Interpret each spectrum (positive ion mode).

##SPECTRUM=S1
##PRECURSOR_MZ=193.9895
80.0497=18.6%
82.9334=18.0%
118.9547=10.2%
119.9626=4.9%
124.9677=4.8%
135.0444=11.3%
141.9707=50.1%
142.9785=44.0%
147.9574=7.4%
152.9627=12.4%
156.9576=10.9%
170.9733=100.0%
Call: Reads as inorganic or metal-containing ion.

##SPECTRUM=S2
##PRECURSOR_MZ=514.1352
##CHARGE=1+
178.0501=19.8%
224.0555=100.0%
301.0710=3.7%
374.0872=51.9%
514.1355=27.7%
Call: Ranked ion formulas (unconfirmed): C25H24NO11+ (100% of fragment height). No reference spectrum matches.

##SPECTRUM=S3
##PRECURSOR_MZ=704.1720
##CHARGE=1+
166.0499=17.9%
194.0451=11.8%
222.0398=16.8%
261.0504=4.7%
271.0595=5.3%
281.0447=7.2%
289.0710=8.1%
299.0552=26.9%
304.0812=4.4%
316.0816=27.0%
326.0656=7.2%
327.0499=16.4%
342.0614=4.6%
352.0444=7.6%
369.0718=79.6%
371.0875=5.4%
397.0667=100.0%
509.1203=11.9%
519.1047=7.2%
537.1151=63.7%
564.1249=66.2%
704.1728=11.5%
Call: Best ion formula, uncertain: C34H30N3O14+.
Fragment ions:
166.0499: C8H8NO3+
194.0451: C9H8NO4+
222.0398: C10H8NO5+
261.0504: C12H9N2O5+
281.0447: C16H9O5+
289.0710: C15H13O6+
299.0552: C16H11O6+
304.0812: C15H14NO6+
316.0816: C16H14NO6+
326.0656: C17H12NO6+
327.0499: C17H11O7+
342.0614: C17H12NO7+
369.0718: C18H13N2O7+
371.0875: C18H15N2O7+
397.0667: C19H13N2O8+
509.1203: C25H21N2O10+
519.1047: C26H19N2O10+
537.1151: C26H21N2O11+
564.1249: C27H22N3O11+
704.1728: C34H30N3O14+ precursor

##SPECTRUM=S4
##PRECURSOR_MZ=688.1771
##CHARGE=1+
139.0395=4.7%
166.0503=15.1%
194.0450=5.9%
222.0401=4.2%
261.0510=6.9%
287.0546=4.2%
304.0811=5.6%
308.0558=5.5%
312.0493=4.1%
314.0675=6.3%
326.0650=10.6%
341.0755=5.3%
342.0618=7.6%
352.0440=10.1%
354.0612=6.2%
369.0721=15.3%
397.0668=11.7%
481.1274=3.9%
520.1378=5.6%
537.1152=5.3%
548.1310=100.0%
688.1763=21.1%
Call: Best ion formula, uncertain: C34H30N3O13+.
Fragment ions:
139.0395: C7H7O3+
166.0503: C8H8NO3+
194.0450: C9H8NO4+
222.0401: C10H8NO5+
261.0510: C12H9N2O5+
287.0546: C15H11O6+
304.0811: C15H14NO6+
308.0558: C17H10NO5+
342.0618: C17H12NO7+
352.0440: C15H12O10+•
354.0612: C18H12NO7+
369.0721: C18H13N2O7+
397.0668: C19H13N2O8+
537.1152: C26H21N2O11+
548.1310: C27H22N3O10+
688.1763: C34H30N3O13+ precursor

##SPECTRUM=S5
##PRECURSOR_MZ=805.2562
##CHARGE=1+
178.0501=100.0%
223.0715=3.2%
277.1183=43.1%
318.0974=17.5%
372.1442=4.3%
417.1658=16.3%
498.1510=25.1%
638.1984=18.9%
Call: Best ion formula, uncertain: C39H41N4O15+.
Fragment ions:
178.0501: C9H8NO3+
277.1183: C14H17N2O4+
318.0974: C16H16NO6+
372.1442: C20H22NO6+
417.1658: C21H25N2O7+
498.1510: C24H24N3O9+
638.1984: C31H32N3O12+

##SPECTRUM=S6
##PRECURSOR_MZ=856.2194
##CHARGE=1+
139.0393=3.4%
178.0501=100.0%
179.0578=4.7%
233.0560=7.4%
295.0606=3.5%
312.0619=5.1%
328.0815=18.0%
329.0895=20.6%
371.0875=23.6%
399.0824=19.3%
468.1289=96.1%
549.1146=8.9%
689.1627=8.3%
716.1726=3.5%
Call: Best ion formula, uncertain: C42H38N3O17+.
Fragment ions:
178.0501: C9H8NO3+
233.0560: C11H9N2O4+
312.0619: C15H10N3O5+
328.0815: C17H14NO6+
329.0895: C17H15NO6+•
371.0875: C18H15N2O7+
399.0824: C19H15N2O8+
468.1289: C24H22NO9+
549.1146: C27H21N2O11+
689.1627: C34H29N2O14+

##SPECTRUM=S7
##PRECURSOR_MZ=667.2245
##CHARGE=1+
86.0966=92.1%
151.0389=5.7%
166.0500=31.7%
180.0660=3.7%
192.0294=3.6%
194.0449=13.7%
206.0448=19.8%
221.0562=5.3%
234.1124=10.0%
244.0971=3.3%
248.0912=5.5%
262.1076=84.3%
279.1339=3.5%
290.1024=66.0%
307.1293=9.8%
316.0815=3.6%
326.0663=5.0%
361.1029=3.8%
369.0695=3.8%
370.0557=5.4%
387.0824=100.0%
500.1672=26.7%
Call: C32H35N4O12+; most likely C32H34N4O12 as [M+H]+. No structure assigned.
Fragment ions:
86.0966: C5H12N+
151.0389: C8H7O3+
166.0500: C8H8NO3+
194.0449: C9H8NO4+
206.0448: C10H8NO4+
221.0562: C10H9N2O4+
234.1124: C13H16NO3+
262.1076: C14H16NO4+
290.1024: C15H16NO5+
307.1293: C15H19N2O5+
326.0663: C17H12NO6+
370.0557: C18H12NO8+
387.0824: C18H15N2O8+
500.1672: C24H26N3O9+
Ranked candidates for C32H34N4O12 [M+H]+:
CC(C)CC(N)C(=O)NC(=Cc1cc(O)c(O)c(O)c1)C(=O)NC(=Cc1cc(O)c(O)c(O)c1)C(=O)NC=Cc1cc(O)c(O)c(O)c1 (in silico) 18%
something else 82%

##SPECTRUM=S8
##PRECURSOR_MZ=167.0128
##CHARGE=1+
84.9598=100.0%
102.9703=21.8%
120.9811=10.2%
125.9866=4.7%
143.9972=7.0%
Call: Reads as inorganic or metal-containing ion.

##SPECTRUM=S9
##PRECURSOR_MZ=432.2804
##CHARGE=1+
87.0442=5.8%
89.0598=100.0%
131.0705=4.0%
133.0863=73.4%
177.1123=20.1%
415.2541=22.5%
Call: Likely Nonaethylene glycol, OCCOCCOCCOCCOCCOCCOCCOCCOCCO (C18H38O10, [M+NH4]+). Likely class: Organooxygen compounds.
Fragment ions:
87.0442: C4H7O2+
89.0598: C4H9O2+ (piece *CCOCCO)
133.0863: C6H13O3+ (piece *CCOCCOCCO)
177.1123: C8H17O4+ (piece *CCOCCOCCOCCO)
415.2541: C18H39O10+ (loss of NH3)
Ranked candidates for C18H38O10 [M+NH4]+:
Nonaethylene glycol, OCCOCCOCCOCCOCCOCCOCCOCCOCCO 88%
something else 12%

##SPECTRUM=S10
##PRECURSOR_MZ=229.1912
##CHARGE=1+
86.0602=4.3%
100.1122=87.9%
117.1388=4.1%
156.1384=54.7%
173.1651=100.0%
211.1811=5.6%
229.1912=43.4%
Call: Likely N-[6-(propanoylamino)hexyl]propanamide, CCC(=O)NCCCCCCNC(=O)CC (C12H24N2O2, [M+H]+). Likely class: Carboxylic acids and derivatives.
Fragment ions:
86.0602: C4H8NO+ (piece *CNC(=O)CC)
100.1122: C6H14N+
117.1388: C6H17N2+
156.1384: C9H18NO+ (piece *CCCCCCNC(=O)CC)
173.1651: C9H21N2O+ (piece *NCCCCCCNC(=O)CC)
211.1811: C12H23N2O+ (loss of H2O)
229.1912: C12H25N2O2+ precursor
Ranked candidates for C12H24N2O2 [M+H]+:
N-[6-(propanoylamino)hexyl]propanamide, CCC(=O)NCCCCCCNC(=O)CC 74%
something else 26%

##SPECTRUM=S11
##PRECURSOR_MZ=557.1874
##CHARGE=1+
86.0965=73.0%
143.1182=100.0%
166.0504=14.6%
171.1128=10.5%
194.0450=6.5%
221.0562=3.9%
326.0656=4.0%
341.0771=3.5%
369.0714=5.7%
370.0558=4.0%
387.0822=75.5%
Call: C26H29N4O10+; most likely C26H28N4O10 as [M+H]+. No structure assigned. Likely class: Carboxylic acids and derivatives.
Fragment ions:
86.0965: C5H12N+
143.1182: C7H15N2O+
166.0504: C8H8NO3+
171.1128: C8H15N2O2+
194.0450: C9H8NO4+
326.0656: C17H12NO6+
369.0714: C18H13N2O7+
370.0558: C18H12NO8+
387.0822: C18H15N2O8+

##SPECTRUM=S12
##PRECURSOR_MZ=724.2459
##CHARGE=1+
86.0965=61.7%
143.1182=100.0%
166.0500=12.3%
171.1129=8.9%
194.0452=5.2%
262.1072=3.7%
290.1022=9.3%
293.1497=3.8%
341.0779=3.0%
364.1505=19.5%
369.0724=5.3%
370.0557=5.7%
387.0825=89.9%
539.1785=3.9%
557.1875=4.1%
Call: C34H38N5O13+; most likely C34H37N5O13 as [M+H]+. No structure assigned.
Fragment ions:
86.0965: C5H12N+
143.1182: C7H15N2O+
166.0500: C8H8NO3+
171.1129: C8H15N2O2+
194.0452: C9H8NO4+
290.1022: C15H16NO5+
364.1505: C17H22N3O6+
369.0724: C18H13N2O7+
370.0557: C18H12NO8+
387.0825: C18H15N2O8+
557.1875: C26H29N4O10+
Ranked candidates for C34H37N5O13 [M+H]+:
CC(C)CC(NC(=O)CN)C(=O)NC(=Cc1cc(O)c(O)c(O)c1)C(=O)NC(=Cc1cc(O)c(O)c(O)c1)C(=O)NC=Cc1cc(O)c(O)c(O)c1 (in silico) 11%
something else 89%

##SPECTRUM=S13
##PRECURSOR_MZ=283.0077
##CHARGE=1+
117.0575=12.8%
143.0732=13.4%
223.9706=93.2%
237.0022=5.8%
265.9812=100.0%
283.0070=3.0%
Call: Tentatively 5-Bromo-tryptophan, NC(Cc1c[nH]c2ccc(Br)cc12)C(=O)O or a related isomer (C11H11BrN2O2, [M+H]+). Likely class: Indoles and derivatives.
Fragment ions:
117.0575: C8H7N+•
143.0732: C10H9N+•
223.9706: C9H7BrNO+ (loss of C2H5NO)
237.0022: C10H10BrN2+ (loss of CH2O2)
265.9812: C11H9BrNO2+ (loss of NH3)
283.0070: C11H12BrN2O2+ precursor
Ranked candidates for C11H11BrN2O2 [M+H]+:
5-Bromo-tryptophan, NC(Cc1c[nH]c2ccc(Br)cc12)C(=O)O 22%
2-amino-3-(6-bromo-1H-indol-3-yl)propanoic acid, NC(Cc1c[nH]c2cc(Br)ccc12)C(=O)O 18%
something else 60%

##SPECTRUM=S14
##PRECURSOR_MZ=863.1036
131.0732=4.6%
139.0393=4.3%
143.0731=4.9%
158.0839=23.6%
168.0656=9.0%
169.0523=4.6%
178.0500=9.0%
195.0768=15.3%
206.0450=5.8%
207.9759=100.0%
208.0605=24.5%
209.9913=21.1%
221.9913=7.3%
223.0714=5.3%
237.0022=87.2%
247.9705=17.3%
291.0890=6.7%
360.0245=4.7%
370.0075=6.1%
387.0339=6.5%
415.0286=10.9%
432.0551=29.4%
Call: Best ion formula, uncertain: C38H37Br2N6O8+.
Fragment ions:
139.0393: C7H7O3+
158.0839: C10H10N2+•
168.0656: C8H10NO3+
178.0500: C9H8NO3+
195.0768: C9H11N2O3+
206.0450: C10H8NO4+
207.9759: C9H7BrN+
208.0605: C10H10NO4+
209.9913: C9H9BrN+
221.9913: C10H9BrN+
223.0714: C10H11N2O4+
237.0022: C10H10BrN2+
247.9705: C11H7BrNO+
291.0890: C16H11N4O2+
370.0075: C18H13BrNO3+
387.0339: C18H16BrN2O3+
415.0286: C19H16BrN2O4+
Ranked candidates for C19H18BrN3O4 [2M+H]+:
Clionamide, NC(Cc1c[nH]c2cc(Br)ccc12)C(=O)NC=Cc1cc(O)c(O)c(O)c1 30%
something else 70%

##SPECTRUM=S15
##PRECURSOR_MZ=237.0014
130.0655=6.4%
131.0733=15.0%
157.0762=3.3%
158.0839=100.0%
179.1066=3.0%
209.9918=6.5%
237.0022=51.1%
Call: C10H10BrN2+; most likely C10H9BrN2 as [M+H]+. No structure assigned.
Fragment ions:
130.0655: C9H8N+
131.0733: C9H9N+•
158.0839: C10H10N2+•
209.9918: C9H9BrN+ (loss of HCN)
237.0022: C10H10BrN2+ precursor

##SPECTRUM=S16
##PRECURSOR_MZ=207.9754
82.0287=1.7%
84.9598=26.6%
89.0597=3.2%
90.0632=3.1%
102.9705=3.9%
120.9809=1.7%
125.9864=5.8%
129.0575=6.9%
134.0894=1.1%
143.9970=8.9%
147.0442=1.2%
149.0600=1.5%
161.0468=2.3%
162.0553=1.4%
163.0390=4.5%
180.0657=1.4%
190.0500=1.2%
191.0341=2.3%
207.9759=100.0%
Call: No confident formula. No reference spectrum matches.

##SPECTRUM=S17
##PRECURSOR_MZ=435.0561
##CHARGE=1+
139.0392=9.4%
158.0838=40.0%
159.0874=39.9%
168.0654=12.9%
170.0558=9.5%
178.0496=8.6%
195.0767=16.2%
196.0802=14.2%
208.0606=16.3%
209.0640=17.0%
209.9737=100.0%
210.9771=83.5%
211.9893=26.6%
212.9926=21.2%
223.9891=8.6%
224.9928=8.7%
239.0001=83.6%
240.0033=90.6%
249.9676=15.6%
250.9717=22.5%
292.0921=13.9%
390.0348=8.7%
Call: Small ions: 170.0558 C6H8N3O3+, 168.0654 C8H10NO3+, 139.0392 C7H7O3+. No confident formula. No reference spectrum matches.

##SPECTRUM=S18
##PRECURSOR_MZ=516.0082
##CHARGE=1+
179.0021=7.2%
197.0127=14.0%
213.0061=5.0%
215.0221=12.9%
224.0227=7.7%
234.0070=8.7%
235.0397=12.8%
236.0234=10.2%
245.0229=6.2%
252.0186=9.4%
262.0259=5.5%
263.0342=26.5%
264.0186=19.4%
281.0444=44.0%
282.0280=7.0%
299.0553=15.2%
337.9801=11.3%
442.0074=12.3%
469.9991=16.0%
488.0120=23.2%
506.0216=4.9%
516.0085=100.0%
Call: Reads as metal adduct ion.

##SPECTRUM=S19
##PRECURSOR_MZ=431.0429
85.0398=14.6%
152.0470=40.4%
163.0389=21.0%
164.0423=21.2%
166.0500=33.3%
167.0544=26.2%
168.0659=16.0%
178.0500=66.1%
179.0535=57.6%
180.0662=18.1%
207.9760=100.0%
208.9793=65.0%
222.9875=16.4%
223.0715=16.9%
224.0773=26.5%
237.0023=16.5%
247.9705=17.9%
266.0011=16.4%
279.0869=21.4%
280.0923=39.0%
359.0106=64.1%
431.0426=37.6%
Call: C19H17BrN3O4+; most likely C19H16BrN3O4 as [M+H]+. No structure assigned. What was isolated is the M+1 isotope of that ion.

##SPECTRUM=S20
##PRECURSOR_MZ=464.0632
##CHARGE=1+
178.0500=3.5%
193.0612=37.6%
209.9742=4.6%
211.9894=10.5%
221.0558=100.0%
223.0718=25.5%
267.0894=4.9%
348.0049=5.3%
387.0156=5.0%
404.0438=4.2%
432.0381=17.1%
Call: Mass differences fit CH4O to 432.0381. No confident formula. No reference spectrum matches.

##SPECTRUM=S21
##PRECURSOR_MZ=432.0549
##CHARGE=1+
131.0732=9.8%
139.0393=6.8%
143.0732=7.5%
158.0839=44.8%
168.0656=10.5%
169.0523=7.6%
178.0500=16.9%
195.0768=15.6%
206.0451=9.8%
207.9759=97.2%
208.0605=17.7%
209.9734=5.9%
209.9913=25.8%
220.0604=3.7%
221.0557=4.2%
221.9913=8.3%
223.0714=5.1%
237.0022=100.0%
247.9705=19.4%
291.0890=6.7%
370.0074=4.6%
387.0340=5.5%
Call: [M+H]+ of C19H18BrN3O4; best candidate, uncertain: Clionamide, NC(Cc1c[nH]c2cc(Br)ccc12)C(=O)NC=Cc1cc(O)c(O)c(O)c1. Likely class: Indoles and derivatives.
Fragment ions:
139.0393: C7H7O3+
158.0839: C10H10N2+•
168.0656: C8H10NO3+
178.0500: C9H8NO3+
195.0768: C9H11N2O3+
206.0451: C10H8NO4+
207.9759: C9H7BrN+
208.0605: C10H10NO4+
209.9913: C9H9BrN+
221.0557: C10H9N2O4+
221.9913: C10H9BrN+
223.0714: C10H11N2O4+
237.0022: C10H10BrN2+
247.9705: C11H7BrNO+
370.0074: C18H13BrNO3+ (loss of CH6N2O)
387.0340: C18H16BrN2O3+ (loss of CH3NO)
Ranked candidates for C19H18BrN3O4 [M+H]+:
Clionamide, NC(Cc1c[nH]c2cc(Br)ccc12)C(=O)NC=Cc1cc(O)c(O)c(O)c1 67%
something else 33%

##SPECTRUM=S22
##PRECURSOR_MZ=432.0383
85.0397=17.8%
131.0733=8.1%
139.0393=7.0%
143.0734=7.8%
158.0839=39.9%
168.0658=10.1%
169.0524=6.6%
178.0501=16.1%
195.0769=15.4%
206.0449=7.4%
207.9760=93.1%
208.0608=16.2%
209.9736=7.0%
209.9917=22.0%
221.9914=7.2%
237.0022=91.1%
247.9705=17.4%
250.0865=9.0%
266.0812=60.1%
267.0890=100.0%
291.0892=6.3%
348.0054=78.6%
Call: Small ions: 168.0658 C8H10NO3+, 139.0393 C7H7O3+, 85.0397 C3H5N2O+. No confident formula. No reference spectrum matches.

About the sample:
Acquired on: Q Exactive
Preparation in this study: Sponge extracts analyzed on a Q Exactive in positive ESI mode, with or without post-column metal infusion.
Sample: method: positive mode, V/Ca/Mg infusion; material: sponge extract
Data set: 06102022 QE pos-mode
Repository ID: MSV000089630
